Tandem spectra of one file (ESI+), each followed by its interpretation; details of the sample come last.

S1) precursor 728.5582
184.072 156
307.299 65 C21H39O+
337.273 385 C21H37O3+
338.276 60
339.288 999 C21H39O3+
340.292 221
363.288 67 C23H39O3+
390.277 145
392.293 142
542.488 69 C36H64NO2+ loss of C5H15O5P
585.522 180 C39H69O3+ loss of C2H10NO4P
586.529 109 C35H73NO3P+ loss of C6H6O4
587.539 123 C39H71O3+ loss of C2H8NO4P
588.539 60 C35H75NO3P+ loss of C6H4O4
589.551 82 C39H73O3+ loss of C2H6NO4P
666.478 84 C38H69NO6P+ loss of C3H10O
667.483 59
725.553 58
Call: Ion formula C41H79NO7P+; adduct and structure open. Likely class: Glycerophospholipids. A better scan would help confirm this. Confidence 0.96. Observed at 576 s.

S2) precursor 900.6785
184.071 999
184.117 57
267.223 42
341.310 82
380.273 46
491.402 47 C31H55O4+
627.530 84 C41H71O4+
715.585 67
717.629 52
740.593 56 C43H83NO6P+ loss of C11H12O
839.596 91
841.617 245
842.599 102 C50H85NO7P+ loss of C4H10
843.604 85
898.640 83
898.689 82
898.824 54
900.687 258 C54H95NO7P+ precursor
Call: Tentative composition C54H95NO7P+. A better scan would help confirm this. Confidence 0.72. Observed at 555 s.

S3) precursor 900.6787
86.094 104
184.071 999
185.079 49 C9H13O4+
259.156 58
341.312 48
361.277 59
552.332 51
627.532 58 C41H71O4+
695.653 62
716.584 54
725.557 46 C46H78O4P+ loss of C8H17NO3
745.183 56
839.590 92
841.601 197 C51H86O7P+ loss of C3H9N
842.614 83
844.634 76
898.665 118
900.683 406 C54H95NO7P+ precursor
Call: Tentative composition C54H95NO7P+. Likely class: Glycerophospholipids. Confidence 0.75. Observed at 545 s.

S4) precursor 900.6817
146.979 101
184.072 999
184.106 56
184.141 57
185.078 84 C9H13O4+
339.288 39
400.206 37
627.526 40
628.556 57
786.401 36
839.597 76
840.614 64 C51H87NO6P+ loss of C3H8O
841.600 196 C51H86O7P+ loss of C3H9N
842.609 53
843.619 95 C51H88O7P+ loss of C3H7N
844.618 44 C50H87NO7P+ loss of C4H8
898.666 128
900.677 396 C54H95NO7P+ precursor
Call: Tentative composition C54H95NO7P+. A better scan would help confirm this. Confidence 0.73. Observed at 559 s.

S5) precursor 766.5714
86.095 26
125.000 15
146.980 87
184.072 999
185.074 51
341.304 54 C21H41O3+
389.297 16
561.514 31
563.544 18
583.500 15
627.534 146 C41H71O4+ loss of C3H10NO3P
628.536 66
629.556 19
707.497 112 C41H72O7P+ loss of C3H9N
708.500 36
709.512 69 C41H74O7P+ loss of C3H7N
763.590 15
766.569 106 C44H81NO7P+ precursor
Call: Tentative composition C44H81NO7P+. Confidence 0.87. Observed at 579 s.

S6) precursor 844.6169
146.980 58 C2H5NaO4P+
184.072 999
185.074 46
640.571 49
642.607 35
655.558 55
656.578 33
659.607 45
660.608 37
661.572 29
662.566 46
785.550 171
786.549 129
787.560 102 C45H81NaO7P+ loss of C3H7N
788.566 63
789.576 74
840.679 31
844.624 221
Call: Tentative composition C48H88NNaO7P+. Confidence 0.52. Observed at 562 s.

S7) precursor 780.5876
146.979 84
184.073 999
185.073 65
186.079 76
337.273 288 C21H37O3+
338.280 99
361.273 416 C23H37O3+
362.274 110
363.284 62 C23H39O3+
385.272 74 C25H37O3+
387.290 196
388.289 102
389.303 263 C25H41O3+
390.303 81
392.292 91
637.559 81
639.570 112 C43H75O3+ loss of C2H8NO4P
641.588 66
Call: Tentative composition C45H83NO7P+. Confidence 0.89. Observed at 568 s.

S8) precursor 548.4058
84.088 30
97.060 22
119.083 23
155.009 98 C3H8O5P+
179.107 35
223.129 26
236.238 40
309.254 21
376.393 999 C26H50N+ loss of C3H9O6P
377.397 371
378.402 40
394.402 317 C26H52NO+ loss of C3H7O5P
395.407 55
474.373 76
475.374 43
530.398 103
531.395 55
548.408 170 C29H59NO6P+ precursor
Call: Likely the lipid LPE O-24:2 (C29H58NO6P, [M+H]+). Confidence 0.81. Observed at 559 s.

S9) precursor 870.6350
148.983 51
184.072 999
185.076 262
225.114 61
287.149 56
362.248 49
391.150 53
555.390 51 C35H56O3P+
666.595 65
683.494 55 C39H72O7P+ loss of C13H17N
687.558 55
811.558 282 C49H80O7P+ loss of C3H9N
812.558 157 C48H79NO7P+ loss of C4H10
813.567 188 C49H82O7P+ loss of C3H7N
813.710 50
814.609 119 C49H85NO6P+ loss of C3H4O
815.596 145
870.631 236 C52H89NO7P+ precursor
Call: Tentatively the lipid PC 44:7 (C52H90NO8P, [M+H-H2O]+). Confidence 0.51. Observed at 579 s.

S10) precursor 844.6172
97.101 69 C7H13+
125.001 77
146.980 342
184.072 999
255.178 51
641.609 58
655.560 60 C43H75O4+ loss of C7H12NO3P
659.582 94
661.547 91
663.594 52
665.575 106
785.537 422 C47H78O7P+ loss of C3H9N
785.685 57
786.551 248
787.558 392 C47H80O7P+ loss of C3H7N
788.563 72
789.589 96
844.611 313 C50H87NO7P+ precursor
Call: Tentatively the lipid PC O-42:8 (C50H86NO7P, [M+H]+). Confidence 0.58. Observed at 555 s.

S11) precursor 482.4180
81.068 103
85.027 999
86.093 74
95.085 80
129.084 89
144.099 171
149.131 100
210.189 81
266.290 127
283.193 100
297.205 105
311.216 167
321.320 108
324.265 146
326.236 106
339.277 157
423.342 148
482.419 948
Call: Precursor loses C3H9N to 423.342. Low-mass fragments fit 95.085 C7H11+. Formula candidates: C29H56NO4+ (49% of fragment height). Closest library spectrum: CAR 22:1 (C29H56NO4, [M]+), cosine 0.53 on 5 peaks; too weak to name it. Observed at 581 s.

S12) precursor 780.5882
86.094 31
109.100 33
121.100 34
123.116 37
146.979 83
184.072 999
185.073 81
337.274 131
361.273 240 C23H37O3+
362.279 41
385.271 30
386.278 33
387.288 67 C25H39O3+
389.306 97
392.289 30
418.312 38
599.498 53 C39H67O4+ loss of C6H16NO3P
641.583 38
Call: Tentative composition C45H83NO7P+. Observed at 552 s.

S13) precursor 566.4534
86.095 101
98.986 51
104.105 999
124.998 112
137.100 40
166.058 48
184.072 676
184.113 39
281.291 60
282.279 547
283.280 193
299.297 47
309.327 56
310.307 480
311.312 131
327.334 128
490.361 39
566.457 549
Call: Low-mass fragments fit 104.105 C5H14NO+, 86.095 C5H12N+. Commonly read as 104.105 (choline), though other structures fit. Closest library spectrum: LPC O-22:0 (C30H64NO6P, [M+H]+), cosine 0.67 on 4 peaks; too weak to name it. Observed at 568 s.

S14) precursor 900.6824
86.095 62 C5H12N+
184.072 999
185.167 35
572.704 40
627.531 102 C41H71O4+
695.641 40
716.614 52
725.543 40 C42H78O7P+ loss of C12H17N
777.435 40
786.598 44
839.604 46
840.600 108
841.607 330 C51H86O7P+ loss of C3H9N
842.623 129
843.614 71
898.663 158
898.734 54
900.680 394 C54H95NO7P+ precursor
Call: Tentatively the lipid PC O-46:8 (C54H94NO7P, [M+H]+). Confidence 0.65. Observed at 551 s.

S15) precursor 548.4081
123.142 37
125.006 34
142.020 45
155.012 124
170.995 36
173.021 112
198.054 33
257.233 36
360.371 32
376.392 999 C26H50N+ loss of C3H9O6P
377.404 246
378.399 73
391.388 43 C27H51O+ loss of C2H8NO5P
394.403 403 C26H52NO+ loss of C3H7O5P
395.404 130
474.374 87
530.389 62 C29H57NO5P+ loss of H2O
548.406 211 C29H59NO6P+ precursor
Call: Likely the lipid LPE O-24:2 (C29H58NO6P, [M+H]+). A better scan would help confirm this. Confidence 0.72. Observed at 569 s.

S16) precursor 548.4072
95.084 15
98.987 26
109.101 11
123.119 15
142.022 15
155.009 50 C3H8O5P+
210.217 14
250.253 15
376.394 999 C26H50N+ loss of C3H9O6P
377.396 245
378.401 36
394.402 273 C26H52NO+ loss of C3H7O5P
395.408 33
474.371 94 C26H53NO4P+ loss of C3H6O2
475.388 15
530.396 35
531.397 13
548.407 70 C29H59NO6P+ precursor
Call: Likely the lipid LPE O-24:2 (C29H58NO6P, [M+H]+). Confidence 0.82. Observed at 560 s.

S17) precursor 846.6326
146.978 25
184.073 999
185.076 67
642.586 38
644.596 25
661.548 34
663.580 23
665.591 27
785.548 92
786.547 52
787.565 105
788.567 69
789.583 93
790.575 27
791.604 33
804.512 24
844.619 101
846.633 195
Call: Tentatively the lipid PC O-42:7 (C50H88NO7P, [M+H]+). A better scan would help confirm this. Confidence 0.69. Observed at 548 s.

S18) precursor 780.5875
184.072 999
185.077 103
307.302 66
337.273 272 C21H37O3+
361.273 323 C23H37O3+
362.278 144
363.283 124
386.276 102
387.286 315 C25H39O3+
388.293 115 C21H43NO3P+
389.303 215 C25H41O3+
392.291 97
420.321 69
599.498 64 C39H67O4+ loss of C6H16NO3P
637.556 64 C43H73O3+ loss of C2H10NO4P
639.570 136 C43H75O3+ loss of C2H8NO4P
640.576 88 C39H79NO3P+ loss of C6H4O4
641.584 63 C43H77O3+ loss of C2H6NO4P
Call: Tentative composition C45H83NO7P+. Confidence 0.89. Observed at 573 s.

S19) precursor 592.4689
98.985 39
104.105 999 C5H14NO+
105.108 91
124.995 84
127.112 28
131.067 42
137.124 25
167.066 25
168.111 23
181.026 95
182.026 27
184.072 598
185.078 63
326.323 29
339.313 34
363.185 27
590.453 110
592.466 587 C32H67NO6P+ precursor
Call: Likely the lipid LPC O-24:1 (C32H66NO6P, [M+H]+). Confidence 0.90. Observed at 566 s.

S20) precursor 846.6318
146.979 86
164.994 38
184.072 999
185.076 80
186.074 35
642.576 27
643.591 31
661.547 37
663.566 47
785.543 204
786.554 80
787.561 196 C47H80O7P+ loss of C3H9N
788.566 84
789.573 86 C47H82O7P+ loss of C3H7N
790.575 33
791.588 51 C47H84O7P+ loss of C3H5N
844.621 195
846.632 277 C50H89NO7P+ precursor
Call: Tentatively the lipid PC O-42:7 (C50H88NO7P, [M+H]+). A better scan would help confirm this. Confidence 0.69. Observed at 546 s.

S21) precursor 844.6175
124.998 47
146.977 86
147.064 43 C6H11O4+
184.074 999
185.072 75
336.737 40
392.288 40
643.593 41
661.546 95
663.568 66
701.685 40
785.544 378 C45H79NaO7P+ loss of C3H9N
786.546 185
787.553 206 C45H81NaO7P+ loss of C3H7N
788.547 53 C44H80NNaO7P+ loss of C4H8
789.560 77
842.646 64
844.618 265 C48H88NNaO7P+ precursor
Call: Tentative composition C48H88NNaO7P+. Confidence 0.52. Observed at 558 s.

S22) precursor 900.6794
146.981 40
183.003 37
184.072 999
184.158 47
185.078 113
274.184 42
281.104 36
341.308 44
621.401 35
626.518 47 C37H73NO4P+
627.535 136
695.629 70 C47H83O3+
725.543 47 C42H78O7P+ loss of C12H17N
726.554 39
839.584 66
841.614 194
843.627 65 C51H88O7P+ loss of C3H7N
900.671 192 C54H95NO7P+ precursor
Call: Tentative composition C54H95NO7P+. A better scan would help confirm this. Confidence 0.72. Observed at 554 s.

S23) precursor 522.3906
155.011 76
155.029 51
159.118 77
169.067 58
184.072 218
237.261 43
253.276 50
264.266 110 C18H34N+
265.274 57
269.303 42
350.318 49
350.377 999 C24H48N+ loss of C3H9O6P
351.380 372
352.379 59
368.388 507 C24H50NO+ loss of C3H7O5P
369.399 96
449.378 43
504.385 95
Call: Tentatively the lipid LPE O-22:1 (C27H56NO6P, [M+H]+). Confidence 0.84. Observed at 558 s.

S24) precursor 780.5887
146.987 65
184.072 999
185.077 131
337.272 234 C21H37O3+
339.288 77 C21H39O3+
361.271 404 C23H37O3+
362.278 123 C19H41NO3P+
363.290 131
385.273 88
387.287 163 C25H39O3+
389.304 257 C25H41O3+
390.308 81
418.307 81
420.318 77 C22H47NO4P+
637.553 72
639.568 121 C43H75O3+ loss of C2H8NO4P
641.578 100
780.582 67 C45H83NO7P+ precursor
Call: Tentative composition C45H83NO7P+. Confidence 0.89. Observed at 563 s.

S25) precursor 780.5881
146.980 43
184.072 999
185.076 81
337.274 152
338.278 42
339.287 92 C21H39O3+
361.272 315 C23H37O3+
362.273 137
363.280 75
387.287 146 C25H39O3+
389.304 116 C25H41O3+
390.308 48
392.288 70 C20H43NO4P+
599.499 58 C39H67O4+ loss of C6H16NO3P
637.555 42 C43H73O3+ loss of C2H10NO4P
639.569 58 C43H75O3+ loss of C2H8NO4P
641.584 58 C43H77O3+ loss of C2H6NO4P
721.512 45 C42H74O7P+ loss of C3H9N
Call: Tentative composition C45H83NO7P+. Confidence 0.89. Observed at 556 s.

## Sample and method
Source: Homo sapiens
Mass spectrometer: maXis
Preparation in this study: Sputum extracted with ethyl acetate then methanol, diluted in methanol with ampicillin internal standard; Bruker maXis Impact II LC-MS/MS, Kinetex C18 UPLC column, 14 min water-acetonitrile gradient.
Material: sputum
Extract: ethyl acetate and methanol
Method: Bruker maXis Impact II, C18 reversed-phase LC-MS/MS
Clinical group: cystic fibrosis
Data set: Longitudinal CF Sputum Samples
